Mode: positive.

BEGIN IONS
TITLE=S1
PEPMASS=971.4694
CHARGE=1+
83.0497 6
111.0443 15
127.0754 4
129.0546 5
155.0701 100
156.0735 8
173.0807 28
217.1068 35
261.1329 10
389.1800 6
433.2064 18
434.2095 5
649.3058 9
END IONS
Ion formula probably C44H75O23+. This ion alone may not settle the call. tR 4.8 min.
Peaks:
  83.0497 C5H7O+
  111.0443 C6H7O2+
  127.0754 C7H11O2+
  129.0546 C6H9O3+
  217.1068 C10H17O5+
  261.1329 C12H21O6+
  389.1800 C18H29O9+
  433.2064 C20H33O10+
  649.3058 C30H49O15+

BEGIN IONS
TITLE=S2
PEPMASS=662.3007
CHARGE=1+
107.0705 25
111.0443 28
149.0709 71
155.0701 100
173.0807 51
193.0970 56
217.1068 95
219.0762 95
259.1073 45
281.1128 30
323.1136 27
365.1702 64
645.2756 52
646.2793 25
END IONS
Ion formula probably C31H44N5O11+. tR 4.8 min.
Peaks:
  107.0705 C4H11O3+
  111.0443 C6H7O2+
  149.0709 C8H9N2O+
  193.0970 C10H13N2O2+
  217.1068 C10H17O5+
  219.0762 C11H11N2O3+
  645.2756 C31H41N4O11+ loss of NH3

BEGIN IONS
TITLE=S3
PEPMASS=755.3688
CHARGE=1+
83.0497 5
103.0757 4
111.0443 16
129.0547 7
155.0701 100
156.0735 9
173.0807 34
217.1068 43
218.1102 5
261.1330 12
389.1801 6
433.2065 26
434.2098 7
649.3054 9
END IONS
C34H59O18+; most likely C34H58O18 as [M+H]+. No structure assigned. tR 4.8 min.
Peaks:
  83.0497 C5H7O+
  103.0757 C5H11O2+
  111.0443 C6H7O2+
  129.0547 C6H9O3+
  217.1068 C10H17O5+
  261.1330 C12H21O6+
  389.1801 C18H29O9+
  433.2065 C20H33O10+
  649.3054 C30H49O15+

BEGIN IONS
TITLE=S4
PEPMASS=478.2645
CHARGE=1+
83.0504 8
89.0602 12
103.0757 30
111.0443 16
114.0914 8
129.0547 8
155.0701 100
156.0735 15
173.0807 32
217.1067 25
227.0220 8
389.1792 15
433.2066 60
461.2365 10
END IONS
C22H40NO10+; most likely C22H36O10 as [M+NH4]+. No structure assigned. This scan alone may not settle the call. tR 4.8 min.
Peaks:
  83.0504 C5H7O+
  89.0602 C4H9O2+
  103.0757 C5H11O2+
  111.0443 C6H7O2+
  129.0547 C6H9O3+
  217.1067 C10H17O5+
  389.1792 C18H29O9+ loss of C4H11NO
  433.2066 C20H33O10+ loss of C2H7N
  461.2365 C22H37O10+ loss of NH3

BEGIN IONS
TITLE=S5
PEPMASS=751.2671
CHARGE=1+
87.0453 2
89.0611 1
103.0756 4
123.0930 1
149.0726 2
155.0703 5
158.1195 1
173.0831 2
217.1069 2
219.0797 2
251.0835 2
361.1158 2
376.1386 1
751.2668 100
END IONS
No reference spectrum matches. No formula scored well. By mass alone: 123.0930 C7H11N2+, 89.0611 C4H9O2+, 87.0453 C4H7O2+. Often a marker: 89.0611 (polyethylene glycol unit); isomers are possible. tR 4.8 min.

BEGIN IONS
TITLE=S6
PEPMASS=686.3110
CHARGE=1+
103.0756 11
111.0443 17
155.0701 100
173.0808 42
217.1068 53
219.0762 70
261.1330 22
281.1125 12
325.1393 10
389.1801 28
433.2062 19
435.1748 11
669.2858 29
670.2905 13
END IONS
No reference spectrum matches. No formula scored well. Mass differences fit NH3 to 669.2858. tR 4.8 min.

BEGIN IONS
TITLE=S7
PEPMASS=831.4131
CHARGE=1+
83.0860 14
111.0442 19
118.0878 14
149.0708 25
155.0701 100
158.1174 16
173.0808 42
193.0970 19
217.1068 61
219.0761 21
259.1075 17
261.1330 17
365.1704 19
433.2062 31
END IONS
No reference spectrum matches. No formula scored well. By mass alone: 118.0878 C5H12NO2+, 83.0860 C6H11+. tR 4.8 min.

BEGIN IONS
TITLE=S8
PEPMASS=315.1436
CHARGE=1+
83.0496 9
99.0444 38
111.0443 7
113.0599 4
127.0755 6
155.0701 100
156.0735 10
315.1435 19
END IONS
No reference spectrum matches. Tentative formulas, best first: C15H23O7+ (80% of fragment height). tR 4.8 min.

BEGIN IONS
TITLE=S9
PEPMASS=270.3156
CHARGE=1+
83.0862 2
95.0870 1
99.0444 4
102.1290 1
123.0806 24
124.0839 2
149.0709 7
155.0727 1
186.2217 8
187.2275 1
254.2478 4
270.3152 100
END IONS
Ion formula probably C18H40N+. tR 4.9 min.

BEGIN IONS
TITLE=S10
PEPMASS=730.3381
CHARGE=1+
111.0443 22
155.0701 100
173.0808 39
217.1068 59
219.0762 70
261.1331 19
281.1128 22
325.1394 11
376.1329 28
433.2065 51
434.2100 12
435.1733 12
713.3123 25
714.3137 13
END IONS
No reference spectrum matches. No formula scored well. Mass differences fit NH3 to 713.3123. tR 4.9 min.

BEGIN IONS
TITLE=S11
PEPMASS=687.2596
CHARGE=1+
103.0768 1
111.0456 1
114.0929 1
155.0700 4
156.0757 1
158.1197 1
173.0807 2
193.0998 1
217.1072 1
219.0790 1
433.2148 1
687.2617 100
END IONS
Ion formula probably C30H48KO15+. This ion alone may not settle the call. tR 4.9 min.
Peaks:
  103.0768 C5H11O2+
  111.0456 C6H7O2+
  193.0998 C10H18KO+
  217.1072 C10H17O5+
  219.0790 C11H16KO2+
  687.2617 precursor

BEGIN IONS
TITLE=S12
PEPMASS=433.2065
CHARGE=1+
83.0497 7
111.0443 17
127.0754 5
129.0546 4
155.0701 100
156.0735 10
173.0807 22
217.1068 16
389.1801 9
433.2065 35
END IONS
[M+H]+ of C20H32O10; best candidate, uncertain: 1,4,7,14,17,20-hexaoxacyclohexacosane-8,13,21,26-tetrone, O=C1CCCCC(=O)OCCOCCOC(=O)CCCCC(=O)OCCOCCO1. tR 5.0 min.
Ranked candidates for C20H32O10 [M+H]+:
  1,4,7,14,17,20-hexaoxacyclohexacosane-8,13,21,26-tetrone, O=C1CCCCC(=O)OCCOCCOC(=O)CCCCC(=O)OCCOCCO1: 0.67
  none of these: 0.33
Peaks:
  83.0497 C5H7O+
  111.0443 C6H7O2+
  127.0754 C7H11O2+
  129.0546 C6H9O3+
  217.1068 C10H17O5+
  389.1801 C18H29O9+ loss of C2H4O
  433.2065 precursor

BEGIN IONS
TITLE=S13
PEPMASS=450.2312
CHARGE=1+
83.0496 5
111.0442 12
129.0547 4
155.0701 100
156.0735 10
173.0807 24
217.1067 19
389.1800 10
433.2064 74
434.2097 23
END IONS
[M+NH4]+ of C20H32O10, probably 1,4,7,14,17,20-hexaoxacyclohexacosane-8,13,21,26-tetrone, O=C1CCCCC(=O)OCCOCCOC(=O)CCCCC(=O)OCCOCCO1. Class: Carboxylic acids and derivatives. tR 5.0 min.
Ranked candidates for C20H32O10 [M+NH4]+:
  1,4,7,14,17,20-hexaoxacyclohexacosane-8,13,21,26-tetrone, O=C1CCCCC(=O)OCCOCCOC(=O)CCCCC(=O)OCCOCCO1: 0.74
  none of these: 0.26
Peaks:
  83.0496 C5H7O+
  111.0442 C6H7O2+
  129.0547 C6H9O3+
  217.1067 C10H17O5+
  389.1800 C18H29O9+ loss of C2H7NO
  433.2064 C20H33O10+ loss of NH3

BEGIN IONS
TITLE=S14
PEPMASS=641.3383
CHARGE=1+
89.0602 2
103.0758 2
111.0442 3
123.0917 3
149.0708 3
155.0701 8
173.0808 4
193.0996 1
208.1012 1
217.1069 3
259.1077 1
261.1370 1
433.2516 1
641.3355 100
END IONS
Ion formula probably C29H53O15+. tR 5.0 min.
Peaks:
  89.0602 C4H9O2+
  103.0758 C5H11O2+
  111.0442 C6H7O2+
  217.1069 C10H17O5+
  641.3355 precursor

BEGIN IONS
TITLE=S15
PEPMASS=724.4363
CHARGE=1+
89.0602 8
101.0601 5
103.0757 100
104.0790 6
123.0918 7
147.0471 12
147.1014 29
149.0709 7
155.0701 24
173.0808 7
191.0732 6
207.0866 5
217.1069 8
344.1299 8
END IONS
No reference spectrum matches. No formula scored well. By mass alone: 123.0918 C7H11N2+, 89.0602 C4H9O2+. tR 5.0 min.

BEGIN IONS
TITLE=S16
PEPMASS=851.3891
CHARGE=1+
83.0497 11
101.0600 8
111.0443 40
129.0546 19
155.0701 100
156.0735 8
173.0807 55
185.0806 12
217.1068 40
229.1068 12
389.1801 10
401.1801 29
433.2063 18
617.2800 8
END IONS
Ion formula probably C39H63O20+. tR 5.0 min.
Peaks:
  83.0497 C5H7O+
  101.0600 C5H9O2+
  111.0443 C6H7O2+
  129.0546 C6H9O3+
  185.0806 C9H13O4+
  217.1068 C10H17O5+
  229.1068 C11H17O5+
  389.1801 C18H29O9+
  401.1801 C19H29O9+
  433.2063 C20H33O10+
  617.2800 C29H45O14+

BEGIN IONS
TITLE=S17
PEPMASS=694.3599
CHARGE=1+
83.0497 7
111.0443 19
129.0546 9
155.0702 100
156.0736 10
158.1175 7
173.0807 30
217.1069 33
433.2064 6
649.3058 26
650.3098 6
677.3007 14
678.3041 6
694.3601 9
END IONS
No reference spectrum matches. Tentative formulas, best first: C39H52NO10+ (86% of fragment height). Mass differences fit C2H7N to 649.3058. tR 5.0 min.

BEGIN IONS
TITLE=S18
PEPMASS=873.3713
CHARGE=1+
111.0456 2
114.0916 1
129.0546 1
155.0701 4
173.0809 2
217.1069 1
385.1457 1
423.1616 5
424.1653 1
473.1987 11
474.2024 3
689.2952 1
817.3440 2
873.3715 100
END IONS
Ion formula probably C39H62NaO20+. This ion alone may not settle the call. tR 5.1 min.
Peaks:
  111.0456 C6H7O2+
  129.0546 C6H9O3+
  817.3440 C36H58NaO19+ loss of C3H4O
  873.3715 precursor

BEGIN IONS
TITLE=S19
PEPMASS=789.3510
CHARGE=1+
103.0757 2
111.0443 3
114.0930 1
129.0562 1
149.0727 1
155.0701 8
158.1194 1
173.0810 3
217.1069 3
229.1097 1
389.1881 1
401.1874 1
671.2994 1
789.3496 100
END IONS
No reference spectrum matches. No formula scored well. By mass alone: 158.1194 C8H16NO2+, 114.0930 C6H12NO+. tR 5.1 min.

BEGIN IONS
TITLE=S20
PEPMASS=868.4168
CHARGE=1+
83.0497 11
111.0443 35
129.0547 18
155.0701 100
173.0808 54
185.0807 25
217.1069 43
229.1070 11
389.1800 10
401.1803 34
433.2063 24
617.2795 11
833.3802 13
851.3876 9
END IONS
Ion formula probably C39H66NO20+. tR 5.1 min.
Peaks:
  83.0497 C5H7O+
  111.0443 C6H7O2+
  129.0547 C6H9O3+
  185.0807 C9H13O4+
  217.1069 C10H17O5+
  229.1070 C11H17O5+
  389.1800 C18H29O9+
  401.1803 C19H29O9+
  433.2063 C20H33O10+
  617.2795 C29H45O14+
  833.3802 C39H61O19+ loss of H2O + NH3
  851.3876 C39H63O20+ loss of NH3

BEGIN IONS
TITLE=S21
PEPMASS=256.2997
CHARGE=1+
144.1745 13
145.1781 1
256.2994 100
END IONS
Ion formula C17H38N+; adduct and structure open. tR 5.1 min.
Peaks:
  144.1745 C9H22N+
  256.2994 precursor

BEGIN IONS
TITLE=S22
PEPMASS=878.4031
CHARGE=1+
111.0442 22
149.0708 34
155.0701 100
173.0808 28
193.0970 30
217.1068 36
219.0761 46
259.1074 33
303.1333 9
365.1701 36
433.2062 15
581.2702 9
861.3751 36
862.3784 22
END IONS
Ion formula probably C41H60N5O16+. tR 5.1 min.
Peaks:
  111.0442 C6H7O2+
  149.0708 C8H9N2O+
  193.0970 C10H13N2O2+
  217.1068 C10H17O5+
  219.0761 C11H11N2O3+
  861.3751 C41H57N4O16+ loss of NH3
  862.3784 C40H56N5O16+ loss of CH4

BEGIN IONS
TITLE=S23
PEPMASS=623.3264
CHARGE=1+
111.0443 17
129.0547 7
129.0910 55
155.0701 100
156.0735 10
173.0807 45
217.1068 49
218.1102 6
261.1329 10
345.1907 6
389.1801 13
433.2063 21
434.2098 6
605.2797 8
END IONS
Ion formula probably C29H51O14+. This ion alone may not settle the call. tR 5.1 min.
Peaks:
  111.0443 C6H7O2+
  129.0547 C6H9O3+
  129.0910 C7H13O2+
  217.1068 C10H17O5+
  261.1329 C12H21O6+
  345.1907 C17H29O7+
  389.1801 C18H29O9+
  433.2063 C20H33O10+

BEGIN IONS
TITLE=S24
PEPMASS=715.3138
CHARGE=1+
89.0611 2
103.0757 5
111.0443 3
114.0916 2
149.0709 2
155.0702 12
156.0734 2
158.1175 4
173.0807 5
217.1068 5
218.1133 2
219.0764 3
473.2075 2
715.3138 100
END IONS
C32H52NaO16+; most likely C32H52O16 as [M+Na]+. No structure assigned. This ion alone may not settle the call. tR 5.1 min.
Peaks:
  89.0611 C4H9O2+
  103.0757 C5H11O2+
  111.0443 C6H7O2+
  473.2075 C22H33O11+
  715.3138 precursor

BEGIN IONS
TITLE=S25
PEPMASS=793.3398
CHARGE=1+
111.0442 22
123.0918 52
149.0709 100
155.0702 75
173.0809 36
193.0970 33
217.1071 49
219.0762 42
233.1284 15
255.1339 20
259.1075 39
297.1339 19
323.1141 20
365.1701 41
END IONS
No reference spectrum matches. No formula scored well. By mass alone: 123.0918 C7H11N2+. tR 5.1 min.

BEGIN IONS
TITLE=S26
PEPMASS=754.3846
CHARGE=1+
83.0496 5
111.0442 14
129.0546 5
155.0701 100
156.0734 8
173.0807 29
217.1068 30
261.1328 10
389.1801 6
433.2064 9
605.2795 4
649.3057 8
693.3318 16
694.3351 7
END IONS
C34H60NO17+; most likely C34H56O17 as [M+NH4]+. No structure assigned. tR 5.1 min.
Peaks:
  83.0496 C5H7O+
  111.0442 C6H7O2+
  129.0546 C6H9O3+
  217.1068 C10H17O5+
  261.1328 C12H21O6+
  389.1801 C18H29O9+
  433.2064 C20H33O10+
  605.2795 C28H45O14+
  649.3057 C30H49O15+
  693.3318 C32H53O16+ loss of C2H7NO

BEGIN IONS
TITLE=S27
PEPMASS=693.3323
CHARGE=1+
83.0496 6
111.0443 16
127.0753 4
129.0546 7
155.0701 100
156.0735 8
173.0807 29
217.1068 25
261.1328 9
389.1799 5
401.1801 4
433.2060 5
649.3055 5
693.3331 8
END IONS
C32H53O16+; most likely C32H52O16 as [M+H]+. No structure assigned. tR 5.1 min.
Peaks:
  83.0496 C5H7O+
  111.0443 C6H7O2+
  127.0753 C7H11O2+
  129.0546 C6H9O3+
  217.1068 C10H17O5+
  261.1328 C12H21O6+
  389.1799 C18H29O9+
  401.1801 C19H29O9+
  433.2060 C20H33O10+
  649.3055 C30H49O15+ loss of C2H4O
  693.3331 precursor

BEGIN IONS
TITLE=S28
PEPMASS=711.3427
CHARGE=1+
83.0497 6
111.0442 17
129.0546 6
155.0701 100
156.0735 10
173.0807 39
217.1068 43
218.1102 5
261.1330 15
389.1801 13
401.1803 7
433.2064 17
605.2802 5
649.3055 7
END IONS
Ion formula probably C32H55O17+. tR 5.2 min.
Peaks:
  83.0497 C5H7O+
  111.0442 C6H7O2+
  129.0546 C6H9O3+
  217.1068 C10H17O5+
  261.1330 C12H21O6+
  389.1801 C18H29O9+
  401.1803 C19H29O9+
  433.2064 C20H33O10+
  605.2802 C28H45O14+
  649.3055 C30H49O15+ loss of C2H6O2

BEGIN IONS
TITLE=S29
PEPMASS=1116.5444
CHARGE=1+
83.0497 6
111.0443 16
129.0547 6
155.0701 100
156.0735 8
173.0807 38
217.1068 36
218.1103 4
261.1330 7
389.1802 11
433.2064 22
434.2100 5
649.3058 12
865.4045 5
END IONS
Ion formula probably C50H86NO26+. tR 5.2 min.
Peaks:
  83.0497 C5H7O+
  111.0443 C6H7O2+
  129.0547 C6H9O3+
  217.1068 C10H17O5+
  261.1330 C12H21O6+
  389.1802 C18H29O9+
  433.2064 C20H33O10+
  649.3058 C30H49O15+
  865.4045 C40H65O20+

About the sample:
Source: Homo sapiens
Instrument: Q Exactive
Preparation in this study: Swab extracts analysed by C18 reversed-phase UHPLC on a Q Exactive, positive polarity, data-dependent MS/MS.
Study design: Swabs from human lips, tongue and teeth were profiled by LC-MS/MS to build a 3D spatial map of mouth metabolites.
This injection: method: C18 RP-UHPLC, Q Exactive, positive mode; material: mouth swab
Data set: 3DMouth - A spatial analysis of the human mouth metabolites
Tags: Human, Swab, Mouth, Teeth
